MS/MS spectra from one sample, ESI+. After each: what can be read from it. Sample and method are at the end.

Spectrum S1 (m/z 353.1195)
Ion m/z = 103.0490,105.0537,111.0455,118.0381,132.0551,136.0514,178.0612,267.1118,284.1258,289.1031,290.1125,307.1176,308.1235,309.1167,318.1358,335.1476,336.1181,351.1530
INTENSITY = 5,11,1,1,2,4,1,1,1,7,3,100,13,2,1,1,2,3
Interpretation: Tentative formulas, best first: C15H22NaO8+, score 0.10. By mass alone: 105.0537 C4H9O3+. Observed at 695 s.

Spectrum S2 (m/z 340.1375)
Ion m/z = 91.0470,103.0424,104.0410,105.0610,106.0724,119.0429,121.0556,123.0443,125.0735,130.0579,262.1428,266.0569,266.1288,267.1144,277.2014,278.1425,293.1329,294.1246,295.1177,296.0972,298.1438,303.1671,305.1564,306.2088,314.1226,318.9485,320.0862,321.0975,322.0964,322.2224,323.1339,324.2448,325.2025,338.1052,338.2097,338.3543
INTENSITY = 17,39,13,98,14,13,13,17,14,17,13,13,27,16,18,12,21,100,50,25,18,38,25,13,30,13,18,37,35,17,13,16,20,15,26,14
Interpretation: Mass differences fit CH3NO to 295.1177. Observed at 700 s.

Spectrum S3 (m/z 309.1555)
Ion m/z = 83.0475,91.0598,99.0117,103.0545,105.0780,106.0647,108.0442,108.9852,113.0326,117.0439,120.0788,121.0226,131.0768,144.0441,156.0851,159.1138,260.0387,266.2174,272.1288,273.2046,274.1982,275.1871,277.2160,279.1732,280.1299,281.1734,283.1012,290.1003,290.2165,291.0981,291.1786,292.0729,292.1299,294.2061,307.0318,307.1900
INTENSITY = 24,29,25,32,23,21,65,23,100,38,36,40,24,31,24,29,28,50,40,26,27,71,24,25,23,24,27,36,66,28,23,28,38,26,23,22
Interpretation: Mass differences fit NH3 to 292.1299. By mass alone: 106.0647 C7H8N+, 103.0545 C8H7+. Observed at 701 s.

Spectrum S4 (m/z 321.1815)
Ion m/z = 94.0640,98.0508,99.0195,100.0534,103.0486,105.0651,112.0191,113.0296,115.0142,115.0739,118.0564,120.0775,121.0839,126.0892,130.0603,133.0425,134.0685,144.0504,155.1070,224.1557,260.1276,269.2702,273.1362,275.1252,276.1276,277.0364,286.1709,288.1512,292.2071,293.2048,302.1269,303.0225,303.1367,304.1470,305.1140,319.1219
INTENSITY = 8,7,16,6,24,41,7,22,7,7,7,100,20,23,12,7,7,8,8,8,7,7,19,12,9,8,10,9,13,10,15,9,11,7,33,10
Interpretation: Ion formula probably C17H25N2O4+. Observed at 705 s.

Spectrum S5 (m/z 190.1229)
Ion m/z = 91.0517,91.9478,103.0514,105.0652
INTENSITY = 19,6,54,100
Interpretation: Ion formula C12H16NO+; adduct and structure open. Some main peaks are unassigned, so the spectrum may be mixed. Observed at 714 s.

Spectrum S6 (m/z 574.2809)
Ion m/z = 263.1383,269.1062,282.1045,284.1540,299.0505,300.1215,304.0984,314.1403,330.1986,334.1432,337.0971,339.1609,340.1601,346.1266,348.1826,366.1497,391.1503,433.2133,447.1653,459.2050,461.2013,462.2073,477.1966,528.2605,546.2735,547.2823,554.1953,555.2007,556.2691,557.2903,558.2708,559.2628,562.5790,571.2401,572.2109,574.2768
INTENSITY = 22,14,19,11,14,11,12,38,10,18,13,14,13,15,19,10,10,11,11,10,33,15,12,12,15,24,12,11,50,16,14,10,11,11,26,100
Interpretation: Mass differences fit H2O to 556.2691. Observed at 716 s.

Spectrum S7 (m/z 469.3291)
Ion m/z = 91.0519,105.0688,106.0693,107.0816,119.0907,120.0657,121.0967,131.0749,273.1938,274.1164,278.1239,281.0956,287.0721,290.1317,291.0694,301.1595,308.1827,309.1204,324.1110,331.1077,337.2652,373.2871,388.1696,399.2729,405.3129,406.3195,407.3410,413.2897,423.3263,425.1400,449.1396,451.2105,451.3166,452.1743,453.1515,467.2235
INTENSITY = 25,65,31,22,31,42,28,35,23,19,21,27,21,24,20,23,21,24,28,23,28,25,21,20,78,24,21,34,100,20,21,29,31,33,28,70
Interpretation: Mass differences fit H2O to 451.3166, CH2O2 to 423.3263, CH2O2 + H2O to 405.3129. By mass alone: 121.0967 C4H13N2O2+, 120.0657 C4H10NO3+. Observed at 719 s.

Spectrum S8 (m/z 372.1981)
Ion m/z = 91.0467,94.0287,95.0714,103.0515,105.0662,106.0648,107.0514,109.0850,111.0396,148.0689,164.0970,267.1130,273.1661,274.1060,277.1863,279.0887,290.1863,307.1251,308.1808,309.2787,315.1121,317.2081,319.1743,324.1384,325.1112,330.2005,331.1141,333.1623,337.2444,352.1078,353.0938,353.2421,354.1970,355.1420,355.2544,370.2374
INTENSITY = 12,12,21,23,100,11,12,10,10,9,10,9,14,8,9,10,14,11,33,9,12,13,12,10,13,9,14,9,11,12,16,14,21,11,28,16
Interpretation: Mass differences fit CH2O2 + H2O to 308.1808. By mass alone: 106.0648 C7H8N+. Observed at 734 s.

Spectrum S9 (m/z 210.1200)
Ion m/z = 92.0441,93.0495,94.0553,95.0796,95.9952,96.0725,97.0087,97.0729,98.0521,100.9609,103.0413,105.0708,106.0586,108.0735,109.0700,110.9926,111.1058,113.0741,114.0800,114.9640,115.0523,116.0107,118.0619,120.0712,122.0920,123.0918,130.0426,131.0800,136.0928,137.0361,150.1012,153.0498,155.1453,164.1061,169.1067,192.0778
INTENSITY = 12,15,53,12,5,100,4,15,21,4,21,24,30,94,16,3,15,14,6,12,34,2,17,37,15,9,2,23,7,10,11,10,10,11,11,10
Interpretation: No confident match or formula. Observed at 749 s.

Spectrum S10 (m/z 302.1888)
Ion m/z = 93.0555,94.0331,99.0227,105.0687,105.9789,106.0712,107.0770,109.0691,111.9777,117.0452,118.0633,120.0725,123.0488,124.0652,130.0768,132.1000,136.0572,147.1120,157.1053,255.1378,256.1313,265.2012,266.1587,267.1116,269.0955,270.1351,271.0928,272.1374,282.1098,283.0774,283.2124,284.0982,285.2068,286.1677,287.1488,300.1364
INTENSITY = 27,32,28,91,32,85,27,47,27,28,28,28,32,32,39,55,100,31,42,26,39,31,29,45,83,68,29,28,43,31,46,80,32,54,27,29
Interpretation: By mass alone: 147.1120 C6H15N2O2+, 93.0555 C3H9O3+. Observed at 749 s.

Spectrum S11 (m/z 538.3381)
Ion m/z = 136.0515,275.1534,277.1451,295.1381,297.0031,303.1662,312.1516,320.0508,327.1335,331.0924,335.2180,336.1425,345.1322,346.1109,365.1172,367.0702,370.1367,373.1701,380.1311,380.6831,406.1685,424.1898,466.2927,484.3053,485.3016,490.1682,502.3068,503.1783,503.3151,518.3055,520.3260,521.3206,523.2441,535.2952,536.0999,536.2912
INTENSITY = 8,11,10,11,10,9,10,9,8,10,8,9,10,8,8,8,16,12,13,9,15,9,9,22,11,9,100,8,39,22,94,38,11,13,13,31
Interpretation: Ion formula probably C29H48NO8+. Some main peaks are unassigned, so the spectrum may be mixed. Observed at 752 s.

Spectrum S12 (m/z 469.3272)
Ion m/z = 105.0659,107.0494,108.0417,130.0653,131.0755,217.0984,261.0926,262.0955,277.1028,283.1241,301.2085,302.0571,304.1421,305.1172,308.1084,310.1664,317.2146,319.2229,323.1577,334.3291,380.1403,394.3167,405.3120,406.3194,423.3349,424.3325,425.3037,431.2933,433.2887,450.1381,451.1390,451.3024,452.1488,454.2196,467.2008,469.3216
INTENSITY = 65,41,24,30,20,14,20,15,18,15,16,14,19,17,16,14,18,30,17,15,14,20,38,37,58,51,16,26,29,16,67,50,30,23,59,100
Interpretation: Mass differences fit CH2O2 + H2O to 405.3120. By mass alone: 130.0653 C9H8N+. Observed at 757 s.

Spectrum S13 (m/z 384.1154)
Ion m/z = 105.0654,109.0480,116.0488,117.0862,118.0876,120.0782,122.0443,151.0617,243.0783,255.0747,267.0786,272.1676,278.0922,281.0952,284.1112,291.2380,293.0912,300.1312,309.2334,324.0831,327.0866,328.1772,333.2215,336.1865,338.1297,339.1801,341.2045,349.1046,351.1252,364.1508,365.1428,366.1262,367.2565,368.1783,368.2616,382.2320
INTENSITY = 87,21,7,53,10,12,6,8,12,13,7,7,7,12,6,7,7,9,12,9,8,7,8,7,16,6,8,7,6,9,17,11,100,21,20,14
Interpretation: Mass differences fit C5H7NO3 to 255.0747. By mass alone: 105.0654 C3H9N2O2+. Observed at 763 s.

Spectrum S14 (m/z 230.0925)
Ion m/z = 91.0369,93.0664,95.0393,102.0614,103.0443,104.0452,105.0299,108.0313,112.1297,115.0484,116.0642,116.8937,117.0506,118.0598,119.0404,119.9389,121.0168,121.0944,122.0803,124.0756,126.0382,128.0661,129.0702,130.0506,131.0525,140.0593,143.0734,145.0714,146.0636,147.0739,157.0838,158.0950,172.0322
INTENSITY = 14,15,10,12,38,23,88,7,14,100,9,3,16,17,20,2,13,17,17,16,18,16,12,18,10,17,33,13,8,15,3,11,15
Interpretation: By mass alone: 129.0702 C10H9+. Observed at 764 s.

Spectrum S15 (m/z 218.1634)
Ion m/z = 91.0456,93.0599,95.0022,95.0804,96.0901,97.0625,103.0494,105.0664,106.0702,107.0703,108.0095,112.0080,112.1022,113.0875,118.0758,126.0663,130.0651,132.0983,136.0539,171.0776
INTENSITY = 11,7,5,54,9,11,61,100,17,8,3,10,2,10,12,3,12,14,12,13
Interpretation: By mass alone: 130.0651 C9H8N+. Observed at 793 s.

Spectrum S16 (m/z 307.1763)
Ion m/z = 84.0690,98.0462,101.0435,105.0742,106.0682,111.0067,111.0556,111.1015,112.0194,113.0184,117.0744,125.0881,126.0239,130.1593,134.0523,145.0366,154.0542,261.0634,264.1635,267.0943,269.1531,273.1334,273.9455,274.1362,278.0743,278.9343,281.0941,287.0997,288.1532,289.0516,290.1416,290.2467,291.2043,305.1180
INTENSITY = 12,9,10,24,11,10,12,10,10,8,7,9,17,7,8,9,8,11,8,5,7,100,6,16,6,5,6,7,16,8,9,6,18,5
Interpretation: By mass alone: 130.1593 C8H20N+, 111.0556 C5H7N2O+. Observed at 797 s.

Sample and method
Sample origin: Niallia circulans
Acquired on: micrOTOF-Q II
Preparation in this study: Cultivation in A1 liquid medium, ethyl acetate extraction, LC-MS on micrOTOF-Q II.
Run details: extract: ethyl acetate; material: culture extract; medium: A1 liquid medium
Title: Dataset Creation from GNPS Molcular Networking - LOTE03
